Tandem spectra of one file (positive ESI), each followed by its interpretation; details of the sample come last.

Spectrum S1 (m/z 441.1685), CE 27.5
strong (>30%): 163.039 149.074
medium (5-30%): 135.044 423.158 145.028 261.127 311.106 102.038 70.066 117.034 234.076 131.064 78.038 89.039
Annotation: Tentative composition C20H29N2O7S+.
Assigned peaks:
  423.158 C20H27N2O6S+
  311.106 C14H19N2O4S+
  261.127 C11H21N2O3S+
  234.076 C12H12NO4+
  163.039 C9H7O3+
  149.074 C5H13N2OS+
  145.028 C9H5O2+
  135.044 C8H7O2+
  131.064 C5H11N2S+
  117.034 C8H5O+
  102.038 C4H8NS+
  89.039 C7H5+
  78.038 C2H8NS+
  70.066 C4H8N+

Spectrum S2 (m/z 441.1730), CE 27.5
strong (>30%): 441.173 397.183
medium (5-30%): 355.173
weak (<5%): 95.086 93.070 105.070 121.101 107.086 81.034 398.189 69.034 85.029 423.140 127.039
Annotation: Tentative composition C19H30NaO10+.
Assigned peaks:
  441.173 C19H30NaO10+ precursor
  397.183 C18H30NaO8+
  355.173 C16H28NaO7+
  127.039 C6H7O3+
  121.101 C9H13+
  107.086 C8H11+
  105.070 C8H9+
  95.086 C7H11+
  93.070 C7H9+
  85.029 C4H5O2+
  81.034 C5H5O+
  69.034 C4H5O+

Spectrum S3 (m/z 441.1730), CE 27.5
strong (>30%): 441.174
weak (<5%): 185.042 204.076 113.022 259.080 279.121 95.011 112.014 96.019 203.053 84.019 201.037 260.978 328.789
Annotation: [M+Na]+ of C19H30O10; a weak lead is COc1cc(CCCO)ccc1OC(CO)COC1OC(CO)C(O)C(O)C1O or something close to it.
Candidates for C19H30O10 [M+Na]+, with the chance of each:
  COc1cc(CCCO)ccc1OC(CO)COC1OC(CO)C(O)C(O)C1O: 0.17
  CCC(O)c1ccc(OC(CO)COC2OC(CO)C(O)C(O)C2O)c(OC)c1: 0.04
  none of these: 0.79
Assigned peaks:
  441.174 C19H30NaO10+ precursor
  279.121 C13H20NaO5+
  259.080 C9H16NaO7+
  204.076 C10H13NaO3+•
  203.053 C6H12NaO6+
  201.037 C6H10NaO6+
  185.042 C6H10NaO5+
  113.022 C3H6NaO3+
  95.011 C3H4NaO2+

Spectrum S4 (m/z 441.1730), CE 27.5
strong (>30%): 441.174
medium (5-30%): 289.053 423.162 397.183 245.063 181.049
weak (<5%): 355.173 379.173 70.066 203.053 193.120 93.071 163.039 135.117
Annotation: Mass differences fit H2O to 423.162, CO2 to 397.183, C3H2O3 to 355.173. Fragments with one fitting formula: 135.117 C10H15+.

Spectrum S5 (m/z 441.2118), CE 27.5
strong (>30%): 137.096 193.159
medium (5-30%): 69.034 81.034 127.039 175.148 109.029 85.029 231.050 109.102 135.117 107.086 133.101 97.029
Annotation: Ion C22H33O9+, likely [M+H]+ of C22H32O9; structure open.
Assigned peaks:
  231.050 C9H11O7+
  193.159 C13H21O+
  175.148 C13H19+
  137.096 C9H13O+
  135.117 C10H15+
  133.101 C10H13+
  127.039 C6H7O3+
  109.102 C8H13+
  109.029 C6H5O2+
  107.086 C8H11+
  97.029 C5H5O2+
  85.029 C4H5O2+
  81.034 C5H5O+
  69.034 C4H5O+

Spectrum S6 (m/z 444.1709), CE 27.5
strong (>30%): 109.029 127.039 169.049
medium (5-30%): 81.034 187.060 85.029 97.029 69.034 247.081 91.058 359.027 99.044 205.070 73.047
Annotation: [M+NH4]+ of C16H26O13; a weak lead is CC(=O)OCC1OC(OC2C(COC(C)=O)OC(O)C(O)C2O)C(O)C(O)C1O or something close to it. Likely class: Organooxygen compounds.
Assigned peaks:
  247.081 C10H15O7+
  205.070 C8H13O6+
  187.060 C8H11O5+
  169.049 C8H9O4+
  127.039 C6H7O3+
  109.029 C6H5O2+
  99.044 C5H7O2+
  97.029 C5H5O2+
  85.029 C4H5O2+
  81.034 C5H5O+
  69.034 C4H5O+

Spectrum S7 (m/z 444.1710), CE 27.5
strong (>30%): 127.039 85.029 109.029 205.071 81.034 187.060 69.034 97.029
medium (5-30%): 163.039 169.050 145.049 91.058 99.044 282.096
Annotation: [M+NH4]+ of C16H26O13; a weak lead is CC(=O)OCC1OC(OC2C(COC(C)=O)OC(O)C(O)C2O)C(O)C(O)C1O or something close to it. Likely class: Organooxygen compounds.
Assigned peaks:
  205.071 C8H13O6+
  187.060 C8H11O5+
  169.050 C8H9O4+
  163.039 C9H7O3+
  145.049 C6H9O4+
  127.039 C6H7O3+
  109.029 C6H5O2+
  99.044 C5H7O2+
  97.029 C5H5O2+
  85.029 C4H5O2+
  81.034 C5H5O+
  69.034 C4H5O+

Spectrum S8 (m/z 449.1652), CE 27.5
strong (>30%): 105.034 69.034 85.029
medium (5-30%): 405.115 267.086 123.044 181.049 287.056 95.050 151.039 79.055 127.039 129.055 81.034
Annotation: [M+H]+ of C19H28O12; a weak lead is O=C(OCC1OC(OCC(O)C(O)C(O)C(O)CO)C(O)C(O)C1O)c1ccccc1 or something close to it. Likely class: Fatty Acyls.
Candidates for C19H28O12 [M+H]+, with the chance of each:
  O=C(OCC1OC(OCC(O)C(O)C(O)C(O)CO)C(O)C(O)C1O)c1ccccc1: 0.38
  O=C(OCC1OC(OC(C(O)CO)C(O)C(O)CO)C(O)C(O)C1O)c1ccccc1 (in silico): 0.03
  none of these: 0.59
Assigned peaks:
  267.086 C13H15O6+
  181.049 C9H9O4+
  151.039 C8H7O3+
  129.055 C6H9O3+
  127.039 C6H7O3+
  123.044 C7H7O2+
  105.034 C7H5O+
  95.050 C6H7O+
  85.029 C4H5O2+
  81.034 C5H5O+
  79.055 C6H7+
  69.034 C4H5O+

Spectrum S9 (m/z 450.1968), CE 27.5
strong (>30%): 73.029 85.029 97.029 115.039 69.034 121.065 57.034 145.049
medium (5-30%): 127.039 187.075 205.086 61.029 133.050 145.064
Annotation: [M+NH4]+ of C19H28O11; a weak lead is OCC1OC(OCCc2ccc(O)cc2)C(OC2OCC(O)C(O)C2O)C(O)C1O or something close to it. Likely class: Organooxygen compounds.
Candidates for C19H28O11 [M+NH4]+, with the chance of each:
  OCC1OC(OCCc2ccc(O)cc2)C(OC2OCC(O)C(O)C2O)C(O)C1O: 0.29
  OCCc1ccc(OC2OC(COC3OCC(O)C(O)C3O)C(O)C(O)C2O)cc1: 0.09
  Oc1ccc(CCOC2OC(COC3OCC(O)C(O)C3O)C(O)C(O)C2O)cc1: 0.08
  Darendoside A, OCC1OC(OCCc2ccc(O)cc2)C(OC2OCC(O)(CO)C2O)C(O)C1O: 0.03
  none of these: 0.51
Assigned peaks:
  205.086 C12H13O3+
  187.075 C12H11O2+
  145.049 C6H9O4+
  133.050 C5H9O4+
  127.039 C6H7O3+
  121.065 C8H9O+
  115.039 C5H7O3+
  97.029 C5H5O2+
  85.029 C4H5O2+
  73.029 C3H5O2+
  69.034 C4H5O+
  61.029 C2H5O2+
  57.034 C3H5O+

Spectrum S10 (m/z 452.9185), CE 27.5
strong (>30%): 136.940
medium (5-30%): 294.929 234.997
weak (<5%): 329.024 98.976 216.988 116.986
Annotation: Reads as inorganic or metal-containing ion.

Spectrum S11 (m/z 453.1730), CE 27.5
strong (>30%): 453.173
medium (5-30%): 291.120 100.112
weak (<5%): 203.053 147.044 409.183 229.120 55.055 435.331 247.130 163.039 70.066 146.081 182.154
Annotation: Mass differences fit CO2 to 409.183, C6H10O5 to 291.120. Fragments with one fitting formula: 100.112 C6H14N+.

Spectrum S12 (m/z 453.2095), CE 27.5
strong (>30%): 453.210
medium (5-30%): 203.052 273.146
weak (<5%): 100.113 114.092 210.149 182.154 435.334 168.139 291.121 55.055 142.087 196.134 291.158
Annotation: Tentative composition C21H34NaO9+.
Assigned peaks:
  453.210 C21H34NaO9+ precursor
  291.121 C14H20NaO5+
  273.146 C15H22NaO3+
  203.052 C6H12NaO6+
  55.055 C4H7+

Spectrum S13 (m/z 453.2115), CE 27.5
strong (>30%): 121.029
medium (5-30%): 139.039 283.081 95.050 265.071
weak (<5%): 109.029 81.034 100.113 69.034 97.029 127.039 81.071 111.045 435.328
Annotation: Tentative composition C23H33O9+.
Assigned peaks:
  283.081 C13H15O7+
  265.071 C13H13O6+
  139.039 C7H7O3+
  121.029 C7H5O2+
  95.050 C6H7O+

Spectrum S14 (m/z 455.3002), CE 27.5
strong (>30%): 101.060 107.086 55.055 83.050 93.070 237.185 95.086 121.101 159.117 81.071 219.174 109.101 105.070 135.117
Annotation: Ion C25H43O7+, likely [M+H]+ of C25H42O7; structure open.
Assigned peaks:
  237.185 C15H25O2+
  219.174 C15H23O+
  159.117 C12H15+
  135.117 C10H15+
  121.101 C9H13+
  109.101 C8H13+
  107.086 C8H11+
  105.070 C8H9+
  101.060 C5H9O2+
  95.086 C7H11+
  93.070 C7H9+
  83.050 C5H7O+
  81.071 C6H9+
  55.055 C4H7+

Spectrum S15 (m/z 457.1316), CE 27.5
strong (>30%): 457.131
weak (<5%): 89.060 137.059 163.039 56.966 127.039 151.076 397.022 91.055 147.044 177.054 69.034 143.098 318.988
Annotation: Tentative composition C18H26NaO12+.
Candidates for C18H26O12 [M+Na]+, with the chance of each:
  COC1OC(C(COC(C)=O)OC(C)=O)C(OC(C)=O)C(OC(C)=O)C1OC(C)=O: 0.17
  none of these: 0.83
Assigned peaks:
  457.131 C18H26NaO12+ precursor
  177.054 C10H9O3+
  163.039 C9H7O3+
  151.076 C9H11O2+
  147.044 C9H7O2+
  137.059 C8H9O2+
  127.039 C6H7O3+
  91.055 C7H7+
  89.060 C4H9O2+
  69.034 C4H5O+

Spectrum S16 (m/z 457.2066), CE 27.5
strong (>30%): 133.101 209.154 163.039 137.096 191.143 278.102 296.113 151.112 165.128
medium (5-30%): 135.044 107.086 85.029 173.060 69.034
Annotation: Tentative composition C22H33O10+.
Assigned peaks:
  209.154 C13H21O2+
  191.143 C13H19O+
  173.060 C11H9O2+
  165.128 C11H17O+
  163.039 C9H7O3+
  151.112 C10H15O+
  137.096 C9H13O+
  135.044 C8H7O2+
  133.101 C10H13+
  107.086 C8H11+
  85.029 C4H5O2+
  69.034 C4H5O+

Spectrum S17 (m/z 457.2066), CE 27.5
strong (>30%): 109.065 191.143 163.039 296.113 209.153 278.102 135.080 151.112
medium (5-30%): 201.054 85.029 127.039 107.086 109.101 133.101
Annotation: Tentative composition C22H33O10+.
Assigned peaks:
  209.153 C13H21O2+
  201.054 C12H9O3+
  191.143 C13H19O+
  163.039 C9H7O3+
  151.112 C10H15O+
  135.080 C9H11O+
  133.101 C10H13+
  127.039 C6H7O3+
  109.101 C8H13+
  109.065 C7H9O+
  107.086 C8H11+
  85.029 C4H5O2+

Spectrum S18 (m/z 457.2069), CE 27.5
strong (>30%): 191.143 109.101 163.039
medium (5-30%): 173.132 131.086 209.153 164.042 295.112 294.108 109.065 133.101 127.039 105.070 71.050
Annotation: Tentative composition C22H33O10+.
Assigned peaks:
  191.143 C13H19O+
  173.132 C13H17+
  163.039 C9H7O3+
  133.101 C10H13+
  131.086 C10H11+
  127.039 C6H7O3+
  109.101 C8H13+
  109.065 C7H9O+
  105.070 C8H9+
  71.050 C4H7O+

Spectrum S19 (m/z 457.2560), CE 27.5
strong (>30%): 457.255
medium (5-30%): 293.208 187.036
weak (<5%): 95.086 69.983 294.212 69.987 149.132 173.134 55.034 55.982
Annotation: Fragments with one fitting formula: 149.132 C11H17+, 95.086 C7H11+.

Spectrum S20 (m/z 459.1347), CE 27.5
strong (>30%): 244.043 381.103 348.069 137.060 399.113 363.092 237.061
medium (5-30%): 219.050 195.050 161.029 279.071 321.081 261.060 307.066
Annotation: Mass differences fit C6H12O6 to 279.071.

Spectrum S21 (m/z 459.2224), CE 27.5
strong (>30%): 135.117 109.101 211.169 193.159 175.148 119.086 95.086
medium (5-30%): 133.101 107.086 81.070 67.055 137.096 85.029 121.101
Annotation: [M+H]+ of C22H34O10; a weak lead is CC1=CC(=O)CC(C)(C)C1CCC(C)OC1OC(COC(=O)CC(=O)O)C(O)C(O)C1O or something close to it. Likely class: Fatty Acyls.
Candidates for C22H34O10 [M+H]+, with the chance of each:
  CC1=CC(=O)CC(C)(C)C1CCC(C)OC1OC(COC(=O)CC(=O)O)C(O)C(O)C1O: 0.68
  none of these: 0.32
Assigned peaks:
  211.169 C13H23O2+
  193.159 C13H21O+
  175.148 C13H19+
  137.096 C9H13O+
  135.117 C10H15+
  133.101 C10H13+
  121.101 C9H13+
  119.086 C9H11+
  109.101 C8H13+
  107.086 C8H11+
  95.086 C7H11+
  85.029 C4H5O2+
  81.070 C6H9+
  67.055 C5H7+

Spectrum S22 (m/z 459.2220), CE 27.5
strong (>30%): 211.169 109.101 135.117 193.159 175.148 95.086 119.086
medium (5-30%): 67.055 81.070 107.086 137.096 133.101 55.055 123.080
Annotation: [M+H]+ of C22H34O10; a weak lead is CC1=CC(=O)CC(C)(C)C1CCC(C)OC1OC(COC(=O)CC(=O)O)C(O)C(O)C1O or something close to it. Likely class: Fatty Acyls.
Candidates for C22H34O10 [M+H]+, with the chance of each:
  CC1=CC(=O)CC(C)(C)C1CCC(C)OC1OC(COC(=O)CC(=O)O)C(O)C(O)C1O: 0.68
  none of these: 0.32
Assigned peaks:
  211.169 C13H23O2+
  193.159 C13H21O+
  175.148 C13H19+
  137.096 C9H13O+
  135.117 C10H15+
  133.101 C10H13+
  123.080 C8H11O+
  119.086 C9H11+
  109.101 C8H13+
  107.086 C8H11+
  95.086 C7H11+
  81.070 C6H9+
  67.055 C5H7+
  55.055 C4H7+

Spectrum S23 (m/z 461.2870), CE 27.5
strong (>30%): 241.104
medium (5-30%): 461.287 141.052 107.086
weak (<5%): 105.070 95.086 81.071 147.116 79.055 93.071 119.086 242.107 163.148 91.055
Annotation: Tentative formulas, best first: C25H42NaO6+ 0.61. If right, neutral C25H42O6, [M+Na]+. Under C25H42NaO6+: fragments: 241.104 C10H18NaO5+, 141.052 C5H10NaO3+, 107.086 C8H11+, 105.070 C8H9+, 95.086 C7H11+.

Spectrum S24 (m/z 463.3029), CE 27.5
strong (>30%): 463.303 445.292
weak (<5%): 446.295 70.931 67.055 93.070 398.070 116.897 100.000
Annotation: Ion C25H44NaO6+, likely [M+Na]+ of C25H44O6; structure open.
Assigned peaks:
  463.303 C25H44NaO6+ precursor
  445.292 C25H42NaO5+

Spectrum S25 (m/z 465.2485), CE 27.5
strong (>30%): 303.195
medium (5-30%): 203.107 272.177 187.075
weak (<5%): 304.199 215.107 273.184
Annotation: Ion C25H37O8+, likely [M+H]+ of C25H36O8; structure open.
Assigned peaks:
  303.195 C19H27O3+
  272.177 C18H24O2+•
  203.107 C13H15O2+
  187.075 C12H11O2+

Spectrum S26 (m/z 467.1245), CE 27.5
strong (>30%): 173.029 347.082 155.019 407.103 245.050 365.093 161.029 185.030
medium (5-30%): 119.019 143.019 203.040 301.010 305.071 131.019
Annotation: Tentative formulas, best first: C22H24N2NaO6S+ 0.17. Mass differences fit C2H4O2 to 407.103, C6H10O5 to 305.071, C12H20O10 to 143.019.

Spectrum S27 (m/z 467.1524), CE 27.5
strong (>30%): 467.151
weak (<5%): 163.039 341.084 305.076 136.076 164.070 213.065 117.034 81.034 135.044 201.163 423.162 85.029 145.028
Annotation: Tentative composition C20H28NaO11+.
Assigned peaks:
  467.151 C20H28NaO11+ precursor
  423.162 C19H28NaO9+
  341.084 C13H18NaO9+
  163.039 C9H7O3+
  145.028 C9H5O2+
  135.044 C8H7O2+
  117.034 C8H5O+
  85.029 C4H5O2+
  81.034 C5H5O+

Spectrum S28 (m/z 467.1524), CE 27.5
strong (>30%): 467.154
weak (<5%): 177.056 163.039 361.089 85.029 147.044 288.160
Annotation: Tentative composition C20H28NaO11+.
Assigned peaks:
  467.154 C20H28NaO11+ precursor
  361.089 C16H18NaO8+
  163.039 C9H7O3+
  147.044 C9H7O2+
  85.029 C4H5O2+

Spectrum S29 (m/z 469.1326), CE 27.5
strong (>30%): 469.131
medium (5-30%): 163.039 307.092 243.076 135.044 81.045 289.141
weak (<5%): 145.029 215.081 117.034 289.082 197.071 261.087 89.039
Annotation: Fragments with one fitting formula: 89.039 C7H5+.
